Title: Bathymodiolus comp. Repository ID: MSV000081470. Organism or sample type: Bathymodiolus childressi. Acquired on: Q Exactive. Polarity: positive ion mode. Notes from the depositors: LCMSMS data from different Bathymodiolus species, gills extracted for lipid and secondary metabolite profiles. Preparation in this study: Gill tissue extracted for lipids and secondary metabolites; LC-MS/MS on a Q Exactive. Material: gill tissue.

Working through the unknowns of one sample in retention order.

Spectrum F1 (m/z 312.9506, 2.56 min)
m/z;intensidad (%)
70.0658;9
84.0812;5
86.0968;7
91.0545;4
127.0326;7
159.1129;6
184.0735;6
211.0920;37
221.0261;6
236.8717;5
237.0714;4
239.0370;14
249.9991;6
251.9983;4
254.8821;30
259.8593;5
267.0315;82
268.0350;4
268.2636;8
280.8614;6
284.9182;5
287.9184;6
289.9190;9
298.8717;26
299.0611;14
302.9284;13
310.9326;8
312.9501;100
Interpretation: Likely inorganic or metal-containing ion. A better scan would help confirm this. (p = 0.78)

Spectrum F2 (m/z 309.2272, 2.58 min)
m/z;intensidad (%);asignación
57.0343;8;C3H5O+
59.0499;100;C3H7O+
67.0345;3;
84.0815;3;
86.0968;5;
117.0912;15;C6H13O2+
127.0326;5;
184.0733;5;
229.9813;9;
248.0029;5;
250.9796;6;
267.9140;2;
275.9016;2;
285.9219;11;
291.9911;5;
Interpretation: C15H33O6+; most likely C15H32O6 as [M+H]+. No structure assigned. A better scan would help confirm this. (p = 0.85).
Structure candidates for C15H32O6 [M+H]+, most likely first: PPG (5), CC(O)COC(C)COC(C)COC(C)COC(C)CO 0.10; something else 0.90

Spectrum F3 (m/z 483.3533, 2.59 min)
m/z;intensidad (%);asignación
57.0342;7;C3H5O+
59.0500;100;C3H7O+
70.0658;3;
97.0288;3;
101.0600;18;C5H9O2+
104.1074;3;
115.0759;3;
117.0913;18;C6H13O2+
127.0326;2;
184.0730;15;C9H12O4+•
237.0109;3;
311.2595;2;
311.9641;3;
Interpretation: Tentatively PPG (8), CC(O)COC(C)COC(C)COC(C)COC(C)COC(C)COC(C)COC(C)CO (C24H50O9, [M+H]+). Class: Organooxygen compounds. (p = 0.57).
Structure candidates for C24H50O9 [M+H]+, most likely first: PPG (8), CC(O)COC(C)COC(C)COC(C)COC(C)COC(C)COC(C)COC(C)CO 0.57; something else 0.43
